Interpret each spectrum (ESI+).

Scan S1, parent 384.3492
97.1021 | 76 (C7H13+)
100.0759 | 115 (C5H10NO+)
109.0980 | 91
118.0853 | 79
121.1104 | 112
125.1307 | 94
199.0610 | 73
294.2147 | 85
297.3321 | 76
321.3239 | 118
322.3208 | 73
325.1436 | 97
338.3416 | 999 (C22H44NO+ (CH2O2 lost))
339.3505 | 132
ID: Tentative composition C23H46NO3+. Confidence 0.66. Retention 456 s.

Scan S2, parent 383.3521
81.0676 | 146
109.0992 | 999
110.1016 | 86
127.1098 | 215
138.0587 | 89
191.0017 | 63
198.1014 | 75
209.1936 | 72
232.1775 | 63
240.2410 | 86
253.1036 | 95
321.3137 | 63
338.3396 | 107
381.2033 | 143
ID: Ion formula C24H47O3+; adduct and structure open. A better scan would help confirm this. Some main peaks are unassigned, so the spectrum may be mixed. Retention 461 s.

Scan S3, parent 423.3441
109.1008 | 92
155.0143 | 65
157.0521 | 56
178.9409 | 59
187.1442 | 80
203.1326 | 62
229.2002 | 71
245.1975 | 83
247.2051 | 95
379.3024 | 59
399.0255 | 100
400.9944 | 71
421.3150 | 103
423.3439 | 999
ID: Tentative composition C24H48NaO4+. This ion alone may not settle the call. Retention 462 s.

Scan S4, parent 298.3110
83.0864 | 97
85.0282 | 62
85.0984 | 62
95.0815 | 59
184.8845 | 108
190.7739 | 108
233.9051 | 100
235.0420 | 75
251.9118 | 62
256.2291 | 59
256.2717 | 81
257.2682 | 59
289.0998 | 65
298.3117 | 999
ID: Tentative composition C19H40NO+. Retention 469 s.

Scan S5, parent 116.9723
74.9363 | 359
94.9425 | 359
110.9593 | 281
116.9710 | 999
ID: Likely inorganic or metal-containing ion. Confidence 0.80. Retention 472 s.

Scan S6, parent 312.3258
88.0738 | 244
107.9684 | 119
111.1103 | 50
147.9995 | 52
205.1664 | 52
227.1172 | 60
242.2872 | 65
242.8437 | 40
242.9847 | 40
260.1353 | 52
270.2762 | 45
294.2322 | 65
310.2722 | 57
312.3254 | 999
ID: Ion formula C20H42NO+; adduct and structure open. A better scan would help confirm this. Retention 475 s.

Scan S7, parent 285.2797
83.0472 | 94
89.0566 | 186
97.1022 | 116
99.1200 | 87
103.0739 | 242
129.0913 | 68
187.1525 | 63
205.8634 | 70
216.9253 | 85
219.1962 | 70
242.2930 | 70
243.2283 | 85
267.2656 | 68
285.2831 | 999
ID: Small ions: 129.0913 C7H13O2+, 97.1022 C7H13+. Retention 482 s.

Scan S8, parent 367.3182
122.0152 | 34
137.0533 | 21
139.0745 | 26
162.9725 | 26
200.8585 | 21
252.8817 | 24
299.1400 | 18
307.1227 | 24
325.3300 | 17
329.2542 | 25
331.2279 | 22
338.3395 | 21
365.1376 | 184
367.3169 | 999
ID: Tentative composition C21H44NaO3+. A better scan would help confirm this. Retention 483 s.

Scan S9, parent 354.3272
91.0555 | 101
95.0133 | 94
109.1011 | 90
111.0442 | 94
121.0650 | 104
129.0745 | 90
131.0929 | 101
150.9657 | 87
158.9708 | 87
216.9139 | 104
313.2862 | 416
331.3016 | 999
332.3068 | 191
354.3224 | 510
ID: Small ions: 121.0650 C8H9O+, 111.0442 C6H7O2+, 109.1011 C8H13+, 95.0133 C5H3O2+. Retention 489 s.

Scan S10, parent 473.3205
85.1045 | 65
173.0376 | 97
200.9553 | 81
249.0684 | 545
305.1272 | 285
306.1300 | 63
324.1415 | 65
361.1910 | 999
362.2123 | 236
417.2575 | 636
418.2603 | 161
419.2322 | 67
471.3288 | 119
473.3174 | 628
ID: Tentative composition C29H46O3P+. A better scan would help confirm this. Retention 494 s.

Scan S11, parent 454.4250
121.0993 | 38
138.1284 | 117 (C9H16N+)
139.1305 | 47
166.1247 | 97
184.0961 | 34
184.1337 | 346 (C10H18NO2+)
185.1378 | 34
270.3161 | 247 (C18H40N+)
408.4211 | 89 (C27H54NO+ (CH2O2 lost))
413.2611 | 36
436.4136 | 999 (C28H54NO2+ (H2O lost))
437.4157 | 252
452.3869 | 79
454.4255 | 744 (C28H56NO3+ (precursor))
ID: Ion formula C28H56NO3+; adduct and structure open. A better scan would help confirm this. Confidence 0.92. Retention 494 s.

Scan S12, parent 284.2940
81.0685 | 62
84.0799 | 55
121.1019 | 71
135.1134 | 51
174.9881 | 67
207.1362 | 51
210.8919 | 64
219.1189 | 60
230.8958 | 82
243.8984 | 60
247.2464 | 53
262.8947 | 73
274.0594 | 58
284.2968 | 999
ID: Ion formula C18H38NO+; adduct and structure open. A better scan would help confirm this. Retention 495 s.

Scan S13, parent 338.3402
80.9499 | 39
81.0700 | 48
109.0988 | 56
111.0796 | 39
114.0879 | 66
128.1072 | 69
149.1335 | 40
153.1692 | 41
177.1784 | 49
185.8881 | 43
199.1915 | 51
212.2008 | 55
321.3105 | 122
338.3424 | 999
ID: Ion formula C22H44NO+; adduct and structure open. A better scan would help confirm this. Retention 498 s.

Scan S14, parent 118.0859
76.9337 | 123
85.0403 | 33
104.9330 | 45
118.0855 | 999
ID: Tentative composition C5H12NO2+. A better scan would help confirm this. Retention 498 s.

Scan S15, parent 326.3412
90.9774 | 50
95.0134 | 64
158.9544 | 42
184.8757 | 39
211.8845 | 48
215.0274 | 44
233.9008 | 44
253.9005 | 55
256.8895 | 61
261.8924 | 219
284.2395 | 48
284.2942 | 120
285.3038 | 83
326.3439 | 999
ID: Tentative composition C21H44NO+. A better scan would help confirm this. Retention 500 s.

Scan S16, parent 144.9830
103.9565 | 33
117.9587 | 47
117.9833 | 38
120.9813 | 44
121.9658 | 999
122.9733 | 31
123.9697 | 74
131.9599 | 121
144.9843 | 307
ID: Likely inorganic or metal-containing ion. Confidence 0.80. Retention 507 s.

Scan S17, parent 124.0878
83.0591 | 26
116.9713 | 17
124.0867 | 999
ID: Tentative composition C6H10N3+. A better scan would help confirm this. Retention 508 s.

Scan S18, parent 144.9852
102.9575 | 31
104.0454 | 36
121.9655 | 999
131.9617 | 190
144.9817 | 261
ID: Likely inorganic or metal-containing ion. A better scan would help confirm this. Confidence 0.57. Retention 515 s.

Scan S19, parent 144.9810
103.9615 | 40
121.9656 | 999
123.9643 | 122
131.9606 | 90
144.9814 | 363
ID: Likely inorganic or metal-containing ion. Confidence 0.80. Retention 521 s.

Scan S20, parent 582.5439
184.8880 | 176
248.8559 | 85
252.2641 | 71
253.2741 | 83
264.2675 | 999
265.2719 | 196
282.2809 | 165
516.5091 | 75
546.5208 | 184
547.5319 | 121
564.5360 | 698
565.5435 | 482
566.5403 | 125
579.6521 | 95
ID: Ion formula C36H72NO4+; adduct and structure open. A better scan would help confirm this. Retention 522 s.

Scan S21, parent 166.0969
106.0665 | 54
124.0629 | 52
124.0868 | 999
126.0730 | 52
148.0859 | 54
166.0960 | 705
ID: Mass differences fit C2H2O to 124.0868. Small ions: 124.0868 C6H10N3+. Formula candidates: C8H12N3O+ 0.56. Top candidate: [M+H]+ of C8H11N3O. Retention 523 s.

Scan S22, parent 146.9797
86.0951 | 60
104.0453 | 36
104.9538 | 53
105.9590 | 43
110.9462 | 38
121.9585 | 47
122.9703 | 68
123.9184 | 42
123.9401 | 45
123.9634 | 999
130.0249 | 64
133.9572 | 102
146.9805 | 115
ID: Likely inorganic or metal-containing ion. Confidence 0.80. Retention 525 s.

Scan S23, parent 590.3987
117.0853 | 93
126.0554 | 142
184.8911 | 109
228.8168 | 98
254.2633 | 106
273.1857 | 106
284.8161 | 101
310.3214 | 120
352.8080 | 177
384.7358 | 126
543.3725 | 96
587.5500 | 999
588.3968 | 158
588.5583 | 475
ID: Small ions: 126.0554 C6H8NO2+. Retention 526 s.

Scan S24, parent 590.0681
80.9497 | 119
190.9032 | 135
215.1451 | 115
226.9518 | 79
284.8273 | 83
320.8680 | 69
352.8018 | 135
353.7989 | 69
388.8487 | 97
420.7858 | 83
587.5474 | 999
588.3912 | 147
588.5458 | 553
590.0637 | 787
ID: Likely inorganic or metal-containing ion. Confidence 0.65. Retention 527 s.

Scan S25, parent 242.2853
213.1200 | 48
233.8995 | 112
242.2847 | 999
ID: Tentative composition C16H36N+. A better scan would help confirm this. Retention 527 s.

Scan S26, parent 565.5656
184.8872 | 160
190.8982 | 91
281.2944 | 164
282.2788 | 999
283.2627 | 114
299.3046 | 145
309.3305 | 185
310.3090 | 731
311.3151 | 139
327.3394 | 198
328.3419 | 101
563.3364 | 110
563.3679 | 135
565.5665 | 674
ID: Ion formula C36H73N2O2+; adduct and structure open. A better scan would help confirm this. Retention 530 s.

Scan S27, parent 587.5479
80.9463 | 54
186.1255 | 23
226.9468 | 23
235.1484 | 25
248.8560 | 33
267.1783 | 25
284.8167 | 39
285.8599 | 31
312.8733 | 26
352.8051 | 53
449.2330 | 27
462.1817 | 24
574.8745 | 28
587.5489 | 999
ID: Tentative composition C36H72N2NaO2+. This ion alone may not settle the call. Retention 531 s.

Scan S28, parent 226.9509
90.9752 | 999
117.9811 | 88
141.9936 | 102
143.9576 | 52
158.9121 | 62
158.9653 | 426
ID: Likely inorganic or metal-containing ion. Confidence 0.80. Retention 533 s.

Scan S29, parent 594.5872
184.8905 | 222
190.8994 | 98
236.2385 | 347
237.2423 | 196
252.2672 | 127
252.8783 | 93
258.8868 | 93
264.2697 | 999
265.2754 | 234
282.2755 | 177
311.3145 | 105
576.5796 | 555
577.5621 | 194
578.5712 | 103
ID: Mass differences fit NH3 to 577.5621. Retention 534 s.

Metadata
Organism: Homo sapiens
MS platform: impact
Time: day 6
Method: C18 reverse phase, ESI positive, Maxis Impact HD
Material: feces
Extract: ethanol-water (9:1)
Clinical group: healthy
Project: Malawi Legume Study
Tags: Stool, metabolomics
Accession: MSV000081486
